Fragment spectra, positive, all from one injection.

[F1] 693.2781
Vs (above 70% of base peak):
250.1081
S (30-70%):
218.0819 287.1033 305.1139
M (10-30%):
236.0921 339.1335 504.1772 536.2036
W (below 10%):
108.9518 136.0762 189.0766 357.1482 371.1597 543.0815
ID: Best ion formula, uncertain: C35H41N4O11+. This ion alone may not settle the call. Confidence 0.84. Retention 3.4 min.
Peaks: 536.2036 C28H30N3O8+ loss of C7H11NO3; 504.1772 C27H26N3O7+ loss of C8H15NO4; 371.1597 C20H23N2O5+; 357.1482 C24H21O3+; 339.1335 C19H19N2O4+; 305.1139 C15H17N2O5+; 287.1033 C15H15N2O4+; 250.1081 C13H16NO4+; 236.0921 C12H14NO4+; 218.0819 C12H12NO3+; 136.0762 C8H10NO+

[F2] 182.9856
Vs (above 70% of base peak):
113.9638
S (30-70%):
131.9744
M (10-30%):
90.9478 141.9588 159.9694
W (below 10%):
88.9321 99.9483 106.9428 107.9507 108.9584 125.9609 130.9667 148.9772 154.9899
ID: Reads as inorganic or metal-containing ion. Confidence 0.80. Retention 4.5 min.

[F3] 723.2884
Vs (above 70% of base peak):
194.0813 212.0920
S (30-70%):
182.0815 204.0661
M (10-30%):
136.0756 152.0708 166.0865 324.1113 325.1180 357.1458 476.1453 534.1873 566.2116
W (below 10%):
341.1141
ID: Low-mass fragments fit 152.0708 C8H10NO2+, 136.0756 C8H10NO+. Commonly read as 136.0756 (tyrosine immonium), though other structures fit. Retention 3.1 min.

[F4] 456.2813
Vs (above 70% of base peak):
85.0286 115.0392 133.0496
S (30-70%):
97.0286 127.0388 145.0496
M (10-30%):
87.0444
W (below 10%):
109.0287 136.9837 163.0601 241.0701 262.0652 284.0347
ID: [M+NH4]+ of C20H38O10; a weak lead is CCCCCCCCOC1OC(COC2OC(C)C(O)C(O)C2O)C(O)C(O)C1O or something close to it. Class: Fatty Acyls. Confidence 0.52. Retention 3.5 min.
Peaks: 241.0701 C11H13O6+; 163.0601 C6H11O5+; 145.0496 C6H9O4+; 133.0496 C5H9O4+; 127.0388 C6H7O3+; 115.0392 C5H7O3+; 109.0287 C6H5O2+; 97.0286 C5H5O2+; 87.0444 C4H7O2+; 85.0286 C4H5O2+

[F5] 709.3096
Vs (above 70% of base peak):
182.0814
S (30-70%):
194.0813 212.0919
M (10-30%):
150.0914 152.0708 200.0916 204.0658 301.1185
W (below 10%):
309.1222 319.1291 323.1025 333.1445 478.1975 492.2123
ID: Low-mass fragments fit 152.0708 C8H10NO2+, 150.0914 C9H12NO+. Retention 3.5 min.

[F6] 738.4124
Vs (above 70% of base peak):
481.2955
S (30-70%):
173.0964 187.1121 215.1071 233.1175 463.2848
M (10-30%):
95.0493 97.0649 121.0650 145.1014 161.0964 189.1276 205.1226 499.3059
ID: Tentative formulas, best first: C44H56N3O7+ (100% of fragment height). Low-mass fragments fit 145.1014 C11H13+, 121.0650 C8H9O+, 97.0649 C6H9O+, 95.0493 C6H7O+. Retention 3.7 min.

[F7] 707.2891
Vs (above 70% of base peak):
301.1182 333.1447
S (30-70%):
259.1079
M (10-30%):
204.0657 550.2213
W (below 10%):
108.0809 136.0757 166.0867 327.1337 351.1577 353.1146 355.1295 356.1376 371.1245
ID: Low-mass fragments fit 166.0867 C9H12NO2+, 136.0757 C8H10NO+, 108.0809 C7H10N+. Retention 3.0 min.

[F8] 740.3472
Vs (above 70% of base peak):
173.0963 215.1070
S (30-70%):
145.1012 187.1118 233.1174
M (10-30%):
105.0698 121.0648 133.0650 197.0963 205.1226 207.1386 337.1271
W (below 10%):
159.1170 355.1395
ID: Best ion formula, uncertain: C36H54NO15+. Confidence 0.64. Retention 3.5 min.
Peaks: 355.1395 C17H23O8+; 337.1271 C17H21O7+; 233.1174 C14H17O3+; 215.1070 C14H15O2+; 207.1386 C13H19O2+; 205.1226 C13H17O2+; 197.0963 C14H13O+; 187.1118 C13H15O+; 173.0963 C12H13O+; 159.1170 C12H15+; 145.1012 C11H13+; 133.0650 C9H9O+; 121.0648 C8H9O+; 105.0698 C8H9+

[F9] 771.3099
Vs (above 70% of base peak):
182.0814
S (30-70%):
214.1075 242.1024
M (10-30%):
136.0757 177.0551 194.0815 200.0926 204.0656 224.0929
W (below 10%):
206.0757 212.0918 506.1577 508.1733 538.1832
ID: Low-mass fragments fit 136.0757 C8H10NO+. Retention 2.9 min.

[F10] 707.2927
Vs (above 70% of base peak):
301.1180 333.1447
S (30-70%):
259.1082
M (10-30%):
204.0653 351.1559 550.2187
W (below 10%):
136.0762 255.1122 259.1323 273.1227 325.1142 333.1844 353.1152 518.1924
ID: Best ion formula, uncertain: C36H43N4O11+. A better scan would help confirm this. Confidence 0.78. Retention 3.0 min.
Peaks: 550.2187 C29H32N3O8+ loss of C7H11NO3; 351.1559 C17H23N2O6+; 333.1447 C17H21N2O5+; 301.1180 C16H17N2O4+; 259.1082 C14H15N2O3+; 204.0653 C11H10NO3+; 136.0762 C8H10NO+

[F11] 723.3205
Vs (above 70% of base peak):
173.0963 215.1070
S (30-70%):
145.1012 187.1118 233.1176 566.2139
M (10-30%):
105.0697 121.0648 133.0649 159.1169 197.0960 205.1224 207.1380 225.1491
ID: Low-mass fragments fit 159.1169 C12H15+, 145.1012 C11H13+, 121.0648 C8H9O+, 105.0697 C8H9+. Retention 3.6 min.

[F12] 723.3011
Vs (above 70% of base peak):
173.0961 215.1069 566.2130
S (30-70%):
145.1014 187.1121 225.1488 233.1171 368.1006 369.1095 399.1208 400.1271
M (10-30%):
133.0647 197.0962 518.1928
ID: Low-mass fragments fit 145.1014 C11H13+. Retention 3.6 min.

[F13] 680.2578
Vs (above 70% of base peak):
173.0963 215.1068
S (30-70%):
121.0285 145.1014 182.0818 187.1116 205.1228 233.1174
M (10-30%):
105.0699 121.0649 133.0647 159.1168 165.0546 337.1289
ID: Tentative formulas, best first: C32H42NO15+ (100% of fragment height). Low-mass fragments fit 159.1168 C12H15+, 145.1014 C11H13+, 121.0649 C8H9O+, 105.0699 C8H9+. Retention 3.3 min.

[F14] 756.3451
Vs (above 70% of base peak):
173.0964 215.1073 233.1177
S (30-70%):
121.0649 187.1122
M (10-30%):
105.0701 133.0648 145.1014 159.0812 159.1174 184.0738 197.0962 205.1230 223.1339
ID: Best ion formula, uncertain: C36H54NO16+. Confidence 0.57. Retention 3.4 min.
Peaks: 233.1177 C14H17O3+; 223.1339 C13H19O3+; 215.1073 C14H15O2+; 205.1230 C13H17O2+; 197.0962 C14H13O+; 187.1122 C13H15O+; 184.0738 C9H12O4+•; 173.0964 C12H13O+; 159.1174 C12H15+; 159.0812 C11H11O+; 145.1014 C11H13+; 133.0648 C9H9O+; 121.0649 C8H9O+; 105.0701 C8H9+

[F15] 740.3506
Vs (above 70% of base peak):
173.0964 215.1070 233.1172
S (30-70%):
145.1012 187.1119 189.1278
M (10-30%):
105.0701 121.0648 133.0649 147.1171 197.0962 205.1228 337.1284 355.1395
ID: Best ion formula, uncertain: C36H54NO15+. Confidence 0.64. Retention 3.6 min.
Peaks: 355.1395 C17H23O8+; 337.1284 C17H21O7+; 233.1172 C14H17O3+; 215.1070 C14H15O2+; 205.1228 C13H17O2+; 197.0962 C14H13O+; 189.1278 C13H17O+; 187.1119 C13H15O+; 173.0964 C12H13O+; 147.1171 C11H15+; 145.1012 C11H13+; 133.0649 C9H9O+; 121.0648 C8H9O+; 105.0701 C8H9+

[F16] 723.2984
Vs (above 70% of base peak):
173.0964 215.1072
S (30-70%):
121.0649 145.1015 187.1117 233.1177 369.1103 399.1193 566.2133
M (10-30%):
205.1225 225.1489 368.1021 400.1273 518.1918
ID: Tentative formulas, best first: C37H48NaO13+ (97% of fragment height). Low-mass fragments fit 145.1015 C11H13+, 121.0649 C8H9O+. Retention 3.6 min.

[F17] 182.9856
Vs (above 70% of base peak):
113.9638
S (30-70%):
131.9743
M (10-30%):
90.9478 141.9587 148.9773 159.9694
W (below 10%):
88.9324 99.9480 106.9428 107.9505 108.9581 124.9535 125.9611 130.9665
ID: Reads as inorganic or metal-containing ion. Confidence 0.80. Retention 4.4 min.

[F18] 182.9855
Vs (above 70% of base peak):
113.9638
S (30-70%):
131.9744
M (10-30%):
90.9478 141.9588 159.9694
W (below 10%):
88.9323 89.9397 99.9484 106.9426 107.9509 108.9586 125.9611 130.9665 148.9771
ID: Reads as inorganic or metal-containing ion. Confidence 0.80. Retention 4.6 min.

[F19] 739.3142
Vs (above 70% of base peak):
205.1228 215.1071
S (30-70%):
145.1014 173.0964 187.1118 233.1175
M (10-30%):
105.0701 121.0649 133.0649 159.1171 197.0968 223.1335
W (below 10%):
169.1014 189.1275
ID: Tentative formulas, best first: C43H47O11+ (98% of fragment height). Low-mass fragments fit 169.1014 C13H13+, 159.1171 C12H15+, 145.1014 C11H13+, 121.0649 C8H9O+, 105.0701 C8H9+. Retention 3.5 min.

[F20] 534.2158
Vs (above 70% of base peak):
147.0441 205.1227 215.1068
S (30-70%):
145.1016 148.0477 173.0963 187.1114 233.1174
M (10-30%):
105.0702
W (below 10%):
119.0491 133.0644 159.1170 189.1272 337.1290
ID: Low-mass fragments fit 159.1170 C12H15+, 145.1016 C11H13+, 105.0702 C8H9+. Retention 3.1 min.

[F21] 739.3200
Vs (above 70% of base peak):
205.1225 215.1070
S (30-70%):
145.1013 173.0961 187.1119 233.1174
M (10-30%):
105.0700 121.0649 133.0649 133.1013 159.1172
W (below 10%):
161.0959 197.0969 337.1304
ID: Likely formula C36H50O16 ([M+H]+, ion C36H51O16+). This ion alone may not settle the call. Confidence 0.79. Retention 3.5 min.
Peaks: 233.1174 C14H17O3+; 215.1070 C14H15O2+; 205.1225 C13H17O2+; 197.0969 C14H13O+; 187.1119 C13H15O+; 173.0961 C12H13O+; 161.0959 C11H13O+; 159.1172 C12H15+; 145.1013 C11H13+; 133.1013 C10H13+; 133.0649 C9H9O+; 121.0649 C8H9O+; 105.0700 C8H9+

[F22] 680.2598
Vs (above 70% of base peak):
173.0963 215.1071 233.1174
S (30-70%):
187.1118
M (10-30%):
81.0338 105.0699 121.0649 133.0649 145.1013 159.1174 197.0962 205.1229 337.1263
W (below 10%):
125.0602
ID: Tentative formulas, best first: C36H39N3NaO9+ (97% of fragment height); C25H46NO20+ (93% of fragment height). Low-mass fragments fit 159.1174 C12H15+, 145.1013 C11H13+, 125.0602 C7H9O2+, 121.0649 C8H9O+, 105.0699 C8H9+, 81.0338 C5H5O+. Retention 3.3 min.

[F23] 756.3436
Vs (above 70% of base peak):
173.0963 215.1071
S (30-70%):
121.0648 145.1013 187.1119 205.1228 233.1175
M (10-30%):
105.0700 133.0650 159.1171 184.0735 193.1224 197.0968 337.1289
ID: Best ion formula, uncertain: C36H54NO16+. Confidence 0.57. Retention 3.3 min.
Peaks: 337.1289 C17H21O7+; 233.1175 C14H17O3+; 215.1071 C14H15O2+; 205.1228 C13H17O2+; 197.0968 C14H13O+; 193.1224 C12H17O2+; 187.1119 C13H15O+; 184.0735 C9H12O4+•; 173.0963 C12H13O+; 159.1171 C12H15+; 145.1013 C11H13+; 133.0650 C9H9O+; 121.0648 C8H9O+; 105.0700 C8H9+

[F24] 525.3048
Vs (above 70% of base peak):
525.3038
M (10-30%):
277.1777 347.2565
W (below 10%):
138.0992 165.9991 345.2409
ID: Likely formula C26H46O9 ([M+Na]+, ion C26H46NaO9+). Confidence 0.80. Retention 3.3 min.
Possible structures for C26H46O9 [M+Na]+ (probability): 0.12 C=CC(C)(CC(O)C=C(C)CCC=C(C)CCC(O)C(C)(C)O)OC1OC(CO)C(O)C(O)C1O (in silico); 0.88 none of these
Peaks: 525.3038 C26H46NaO9+ precursor; 347.2565 C20H36NaO3+ loss of C6H10O6; 345.2409 C20H34NaO3+ loss of C6H12O6; 277.1777 C15H26NaO3+

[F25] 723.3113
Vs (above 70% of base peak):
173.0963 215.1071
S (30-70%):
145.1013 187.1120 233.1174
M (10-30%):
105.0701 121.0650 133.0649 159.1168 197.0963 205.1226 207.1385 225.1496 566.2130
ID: Tentative formulas, best first: C36H48N2NaO12+ (100% of fragment height). Low-mass fragments fit 159.1168 C12H15+, 145.1013 C11H13+, 121.0650 C8H9O+, 105.0701 C8H9+. Retention 3.6 min.

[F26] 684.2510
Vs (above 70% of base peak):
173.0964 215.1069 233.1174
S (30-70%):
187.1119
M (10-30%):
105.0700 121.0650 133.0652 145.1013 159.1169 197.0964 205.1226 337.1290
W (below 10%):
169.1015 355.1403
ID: Best ion formula, uncertain: C31H42NO16+. Confidence 0.66. Retention 3.2 min.
Peaks: 355.1403 C17H23O8+; 337.1290 C17H21O7+; 233.1174 C14H17O3+; 215.1069 C14H15O2+; 205.1226 C13H17O2+; 197.0964 C14H13O+; 187.1119 C13H15O+; 173.0964 C12H13O+; 169.1015 C13H13+; 159.1169 C12H15+; 145.1013 C11H13+; 133.0652 C9H9O+; 121.0650 C8H9O+; 105.0700 C8H9+

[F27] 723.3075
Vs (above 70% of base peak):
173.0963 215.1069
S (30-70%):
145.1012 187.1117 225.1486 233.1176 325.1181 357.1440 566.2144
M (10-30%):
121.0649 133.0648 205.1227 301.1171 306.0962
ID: Low-mass fragments fit 145.1012 C11H13+, 121.0649 C8H9O+. Retention 3.6 min.

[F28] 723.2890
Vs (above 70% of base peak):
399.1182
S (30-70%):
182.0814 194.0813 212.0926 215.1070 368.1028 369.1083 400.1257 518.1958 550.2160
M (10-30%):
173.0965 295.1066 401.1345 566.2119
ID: Unassigned. Retention 3.7 min.

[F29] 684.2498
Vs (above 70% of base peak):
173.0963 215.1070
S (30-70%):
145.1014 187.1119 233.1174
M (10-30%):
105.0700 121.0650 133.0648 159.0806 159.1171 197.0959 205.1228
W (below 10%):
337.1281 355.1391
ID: Best ion formula, uncertain: C31H42NO16+. Confidence 0.66. Retention 3.3 min.
Peaks: 355.1391 C17H23O8+; 337.1281 C17H21O7+; 233.1174 C14H17O3+; 215.1070 C14H15O2+; 205.1228 C13H17O2+; 197.0959 C14H13O+; 187.1119 C13H15O+; 173.0963 C12H13O+; 159.1171 C12H15+; 159.0806 C11H11O+; 145.1014 C11H13+; 133.0648 C9H9O+; 121.0650 C8H9O+; 105.0700 C8H9+

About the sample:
Sample origin: Cucumis melo (melon)
Mass spectrometer: Q Exactive
Time: 5 days
Treatment: Pseudomonas chlororaphis 1606 alone
Material: leaves
Dataset: bacterized leaves
